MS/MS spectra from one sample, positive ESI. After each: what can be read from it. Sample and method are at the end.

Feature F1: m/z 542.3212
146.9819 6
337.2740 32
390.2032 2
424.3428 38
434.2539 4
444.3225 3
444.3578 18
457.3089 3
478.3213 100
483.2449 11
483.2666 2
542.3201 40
Best ion formula, uncertain: C28H49NO7P+. A better scan would help confirm this. Elutes at 1.3 min.

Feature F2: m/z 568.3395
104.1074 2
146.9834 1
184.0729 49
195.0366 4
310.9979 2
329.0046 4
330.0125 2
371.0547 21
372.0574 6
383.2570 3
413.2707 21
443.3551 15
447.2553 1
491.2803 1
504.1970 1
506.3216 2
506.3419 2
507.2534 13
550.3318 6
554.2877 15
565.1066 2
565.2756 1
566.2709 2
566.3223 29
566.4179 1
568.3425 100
A weak lead: LPC 22:6, C30H50NO7P, [M+H]+. Elutes at 1.3 min.
Peak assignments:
  184.0729: C5H15NO4P+
  413.2707: C26H37O4+ loss of C4H14NO3P
  443.3551: C29H47O3+ loss of CH4NO4P
  506.3419: C29H49NO4P+ loss of CH2O3
  550.3318: C30H49NO6P+ loss of H2O
  568.3425: precursor

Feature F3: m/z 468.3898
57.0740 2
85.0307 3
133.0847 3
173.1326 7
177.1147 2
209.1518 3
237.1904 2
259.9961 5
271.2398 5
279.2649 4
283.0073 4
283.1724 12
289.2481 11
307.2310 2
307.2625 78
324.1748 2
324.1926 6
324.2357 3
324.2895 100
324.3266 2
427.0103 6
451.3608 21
Best ion formula, uncertain: C24H54NO7+. The call may need more than this one scan. Elutes at 1.5 min.

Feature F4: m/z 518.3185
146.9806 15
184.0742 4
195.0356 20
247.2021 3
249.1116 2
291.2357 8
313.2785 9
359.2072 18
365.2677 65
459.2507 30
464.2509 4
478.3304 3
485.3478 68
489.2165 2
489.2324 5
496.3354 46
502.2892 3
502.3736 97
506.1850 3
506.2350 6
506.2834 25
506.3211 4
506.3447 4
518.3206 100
Ion formula C24H50NNaO7P+; adduct and structure open. Elutes at 1.5 min.

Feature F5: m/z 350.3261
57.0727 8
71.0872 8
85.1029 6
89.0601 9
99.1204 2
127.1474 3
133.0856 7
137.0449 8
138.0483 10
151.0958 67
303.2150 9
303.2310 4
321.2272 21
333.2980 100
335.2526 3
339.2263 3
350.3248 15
Best ion formula, uncertain: C19H44NO4+. Elutes at 2.0 min.

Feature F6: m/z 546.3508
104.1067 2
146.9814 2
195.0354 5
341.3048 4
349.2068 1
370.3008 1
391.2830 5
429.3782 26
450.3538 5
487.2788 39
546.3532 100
C26H54NNaO7P+; most likely C26H54NO7P as [M+Na]+. No structure assigned. Class: Glycerophospholipids. Elutes at 2.4 min.
Peak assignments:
  104.1067: C5H14NO+
  146.9814: C2H5NaO4P+
  341.3048: C21H41O3+
  450.3538: C25H49NNaO4+ loss of CH5O3P
  487.2788: C23H45NaO7P+ loss of C3H9N
  546.3532: precursor

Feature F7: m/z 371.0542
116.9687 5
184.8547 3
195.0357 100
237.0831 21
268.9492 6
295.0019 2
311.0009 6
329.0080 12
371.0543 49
Reads as metal adduct ion. A better scan would help confirm this. Elutes at 2.9 min.

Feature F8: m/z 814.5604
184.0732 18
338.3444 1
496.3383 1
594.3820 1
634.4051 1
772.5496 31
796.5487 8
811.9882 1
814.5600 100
C44H81NO10P+; most likely C44H80NO10P as [M+H]+. No structure assigned. Elutes at 4.5 min.
Peak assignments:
  184.0732: C5H15NO4P+
  772.5496: C42H79NO9P+ loss of C2H2O
  796.5487: C44H79NO9P+ loss of H2O
  814.5600: precursor

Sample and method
Sample origin: Rattus norvegicus
Preparation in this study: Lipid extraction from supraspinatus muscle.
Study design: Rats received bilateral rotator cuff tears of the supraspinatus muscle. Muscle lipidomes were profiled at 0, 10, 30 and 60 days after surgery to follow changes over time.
This injection: health: rotator cuff tear; setting: right shoulder; material: supraspinatus muscle; time: 0 days after surgery
Dataset: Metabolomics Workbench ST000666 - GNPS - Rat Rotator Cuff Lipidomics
